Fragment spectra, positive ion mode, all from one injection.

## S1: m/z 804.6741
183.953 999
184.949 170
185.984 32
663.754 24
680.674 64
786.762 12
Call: Best ion formula, uncertain: C46H93NO7P+. What was isolated is the M+2 isotope of that ion. tR 3893 s.

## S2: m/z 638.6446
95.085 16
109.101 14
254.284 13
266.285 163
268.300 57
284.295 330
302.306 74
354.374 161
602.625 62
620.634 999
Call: Probably Cer 41:0;O2, C41H83NO3, as [M+H]+. Estimated probability 0.82. tR 3924 s.
Assigned peaks: m/z 266.285 C18H36N+ | m/z 268.300 C18H38N+ | m/z 284.295 C18H38NO+ | m/z 302.306 C18H40NO2+ | m/z 354.374 C23H48NO+ | m/z 602.625 C41H80NO+ (2 H2O lost) | m/z 620.634 C41H82NO2+ (H2O lost)

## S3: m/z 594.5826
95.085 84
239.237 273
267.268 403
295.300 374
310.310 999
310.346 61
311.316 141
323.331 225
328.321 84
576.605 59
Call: Best ion formula, uncertain: C38H76NO3+. This scan alone may not settle the call. Estimated probability 0.70. tR 3842 s.
Assigned peaks: m/z 95.085 C7H11+ | m/z 239.237 C16H31O+ | m/z 267.268 C18H35O+ | m/z 295.300 C20H39O+ | m/z 310.310 C20H40NO+ | m/z 323.331 C22H43O+ | m/z 328.321 C20H42NO2+
Possible structures for C38H75NO3 [M+H]+ (probability): 0.27 2-(octadecanoylamino)ethyl octadecanoate, CCCCCCCCCCCCCCCCCC(=O)NCCOC(=O)CCCCCCCCCCCCCCCCC | 0.73 not listed

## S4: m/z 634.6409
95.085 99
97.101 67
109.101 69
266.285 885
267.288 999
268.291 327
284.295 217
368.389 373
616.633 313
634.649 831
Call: Best ion formula, uncertain: C42H82NO2+. What was isolated is the M+2 isotope of that ion. tR 3853 s.

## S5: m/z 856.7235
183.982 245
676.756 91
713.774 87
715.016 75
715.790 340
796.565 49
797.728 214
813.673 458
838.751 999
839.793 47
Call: Best ion formula, uncertain: C50H98NO9+. This scan alone may not settle the call. Much of the strong signal is not assigned to this ion. tR 3870 s.

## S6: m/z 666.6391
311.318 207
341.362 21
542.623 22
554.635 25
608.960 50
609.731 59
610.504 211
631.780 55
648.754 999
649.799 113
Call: Best ion formula, uncertain: C42H84NO4+. Much of the strong signal is not assigned to this ion. tR 3895 s.

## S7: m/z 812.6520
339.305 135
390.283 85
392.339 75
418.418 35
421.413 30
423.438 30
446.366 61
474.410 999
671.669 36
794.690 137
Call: The ion is C47H91NO7P+. This scan alone may not settle the call. tR 3918 s.

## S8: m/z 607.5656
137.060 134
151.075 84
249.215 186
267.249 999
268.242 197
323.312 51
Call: Best ion formula, uncertain: C39H75O4+. tR 3917 s.

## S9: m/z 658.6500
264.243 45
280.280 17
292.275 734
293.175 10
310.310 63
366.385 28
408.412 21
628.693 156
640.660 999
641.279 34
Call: The ion is C44H84NO2+. This scan alone may not settle the call. Much of the strong signal is not assigned to this ion. tR 3928 s.

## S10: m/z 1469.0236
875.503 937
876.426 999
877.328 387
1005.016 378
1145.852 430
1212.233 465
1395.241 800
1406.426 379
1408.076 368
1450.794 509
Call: Best ion formula, uncertain: C81H148NO17P2+. This scan alone may not settle the call. Much of the strong signal is not assigned to this ion. tR 3927 s.

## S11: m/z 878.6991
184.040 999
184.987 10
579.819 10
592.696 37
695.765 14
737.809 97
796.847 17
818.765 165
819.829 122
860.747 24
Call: Best ion formula, uncertain: C52H97NO7P+. This scan alone may not settle the call. Estimated probability 0.70. tR 3933 s.
Assigned peaks: m/z 184.040 C11H6NO2+

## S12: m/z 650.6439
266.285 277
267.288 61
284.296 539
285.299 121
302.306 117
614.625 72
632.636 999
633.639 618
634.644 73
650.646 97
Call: Tentatively the lipid Cer 42:1;O2 (C42H83NO3, [M+H]+). Estimated probability 0.65. tR 3864 s.
Assigned peaks: m/z 266.285 C18H36N+ | m/z 284.296 C18H38NO+ | m/z 302.306 C18H40NO2+ | m/z 614.625 C42H80NO+ (2 H2O lost) | m/z 632.636 C42H82NO2+ (H2O lost) | m/z 650.646 precursor

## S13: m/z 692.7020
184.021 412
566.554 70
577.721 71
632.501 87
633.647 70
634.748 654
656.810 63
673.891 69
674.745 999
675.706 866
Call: Likely inorganic or metal-containing ion. Estimated probability 0.65. tR 3935 s.

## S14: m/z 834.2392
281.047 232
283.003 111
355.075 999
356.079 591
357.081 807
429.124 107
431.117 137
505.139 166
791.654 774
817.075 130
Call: Likely siloxane background ion. This scan alone may not settle the call. Estimated probability 0.93. tR 3914 s.

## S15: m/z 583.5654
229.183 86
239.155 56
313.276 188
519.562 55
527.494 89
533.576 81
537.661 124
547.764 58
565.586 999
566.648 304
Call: Best ion formula, uncertain: C37H75O4+. This scan alone may not settle the call. tR 3923 s.

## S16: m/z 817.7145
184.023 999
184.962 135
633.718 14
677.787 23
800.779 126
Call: Best ion formula, uncertain: C47H98N2O6P+. This scan alone may not settle the call. tR 3916 s.

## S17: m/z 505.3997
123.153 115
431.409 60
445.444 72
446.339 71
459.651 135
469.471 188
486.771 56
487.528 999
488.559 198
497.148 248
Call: Best ion formula, uncertain: C30H53N2O4+. This scan alone may not settle the call. tR 3887 s.

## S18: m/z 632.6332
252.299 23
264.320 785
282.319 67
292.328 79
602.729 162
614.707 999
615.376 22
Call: The ion is C42H82NO2+. This scan alone may not settle the call. Much of the strong signal is not assigned to this ion. tR 3934 s.

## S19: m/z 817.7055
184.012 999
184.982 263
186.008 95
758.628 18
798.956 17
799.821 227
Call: Best ion formula, uncertain: C47H96N2O6P+. What was isolated is the M+2 isotope of that ion. tR 3853 s.

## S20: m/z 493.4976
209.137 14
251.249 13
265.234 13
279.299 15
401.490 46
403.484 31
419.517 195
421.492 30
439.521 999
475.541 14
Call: Best ion formula, uncertain: C33H65O2+. This scan alone may not settle the call. Much of the strong signal is not assigned to this ion. tR 3897 s.

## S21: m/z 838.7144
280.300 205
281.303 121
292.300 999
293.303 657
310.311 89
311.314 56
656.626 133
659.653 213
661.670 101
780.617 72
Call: Tentatively the lipid HexCer 44:2;O2 (C50H95NO8, [M+H]+). Estimated probability 0.58. tR 3874 s.
Assigned peaks: m/z 280.300 C19H38N+ | m/z 292.300 C20H38N+ | m/z 310.311 C20H40NO+ | m/z 656.626 C48H80+•

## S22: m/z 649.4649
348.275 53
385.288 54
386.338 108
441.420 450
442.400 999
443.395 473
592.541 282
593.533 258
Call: Best ion formula, uncertain: C42H64O3P+. What was isolated is the M+2 isotope of that ion. tR 3936 s.

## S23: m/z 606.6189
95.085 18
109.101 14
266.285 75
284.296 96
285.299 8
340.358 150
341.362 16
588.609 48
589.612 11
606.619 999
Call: Tentatively the lipid Cer 40:0;O2 (C40H81NO3, [M+H-H2O]+). Estimated probability 0.61. tR 3877 s.
Assigned peaks: m/z 95.085 C7H11+ | m/z 109.101 C8H13+ | m/z 266.285 C18H36N+ | m/z 284.296 C18H38NO+ | m/z 340.358 C22H46NO+ | m/z 588.609 C40H78NO+ (H2O lost) | m/z 606.619 precursor

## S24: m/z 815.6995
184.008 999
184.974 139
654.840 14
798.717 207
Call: The ion is C47H96N2O6P+. tR 3856 s.

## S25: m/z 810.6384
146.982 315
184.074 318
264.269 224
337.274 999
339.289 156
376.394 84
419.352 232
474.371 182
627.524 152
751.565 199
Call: Best ion formula, uncertain: C47H89NO7P+. Estimated probability 0.59. tR 3840 s.
Assigned peaks: m/z 184.074 C5H15NO4P+ | m/z 264.269 C18H34N+ | m/z 337.274 C21H37O3+ | m/z 339.289 C21H39O3+ | m/z 376.394 C26H50N+ | m/z 419.352 C27H47O3+ | m/z 474.371 C26H53NO4P+ | m/z 627.524 C40H69NO4+• | m/z 751.565 C44H80O7P+ (C3H9N lost)

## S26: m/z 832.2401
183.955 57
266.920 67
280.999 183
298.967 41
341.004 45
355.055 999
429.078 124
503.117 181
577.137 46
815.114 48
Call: Likely siloxane background ion. This scan alone may not settle the call. Estimated probability 0.93. tR 3912 s.

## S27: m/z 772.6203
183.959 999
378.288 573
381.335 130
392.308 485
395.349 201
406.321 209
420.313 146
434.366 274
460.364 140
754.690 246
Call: Best ion formula, uncertain: C44H87NO7P+. tR 3861 s.

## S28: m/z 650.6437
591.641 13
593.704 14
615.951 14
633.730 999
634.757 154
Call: Best ion formula, uncertain: C42H84NO3+. Much of the strong signal is not assigned to this ion. tR 3937 s.

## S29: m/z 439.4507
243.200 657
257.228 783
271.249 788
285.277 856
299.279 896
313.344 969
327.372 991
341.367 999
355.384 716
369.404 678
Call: Best ion formula, uncertain: C29H59O2+. This scan alone may not settle the call. Much of the strong signal is not assigned to this ion. tR 3897 s.

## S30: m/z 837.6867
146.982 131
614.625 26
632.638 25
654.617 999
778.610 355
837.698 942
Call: Probably SM 42:1;O2, C47H95N2O6P, as [M+Na]+. Estimated probability 0.83. tR 3848 s.
Assigned peaks: m/z 146.982 C2H5NaO4P+ | m/z 778.610 C44H86NNaO6P+ (C3H9N lost)

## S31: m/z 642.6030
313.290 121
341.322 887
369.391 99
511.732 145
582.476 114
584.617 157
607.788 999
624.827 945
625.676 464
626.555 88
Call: Best ion formula, uncertain: C39H80NO5+. tR 3917 s.

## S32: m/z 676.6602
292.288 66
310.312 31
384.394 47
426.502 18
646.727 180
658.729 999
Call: Likely inorganic or metal-containing ion. Estimated probability 0.80. tR 3876 s.

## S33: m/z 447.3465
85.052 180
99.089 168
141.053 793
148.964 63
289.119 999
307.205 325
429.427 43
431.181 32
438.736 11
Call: Best ion formula, uncertain: C28H47O4+. This scan alone may not settle the call. Much of the strong signal is not assigned to this ion. tR 3883 s.

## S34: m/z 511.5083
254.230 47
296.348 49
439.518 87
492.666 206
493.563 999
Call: The ion is C33H67O3+. This scan alone may not settle the call. tR 3900 s.

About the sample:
Organism: Homo sapiens
Instrument: LTQ Orbitrap Velos
Time: 18 hours
Material: Calu-3 2B4 cells
Method: lipidomics, positive mode
Treatment: MERS-CoV delta16 mutant infection
Data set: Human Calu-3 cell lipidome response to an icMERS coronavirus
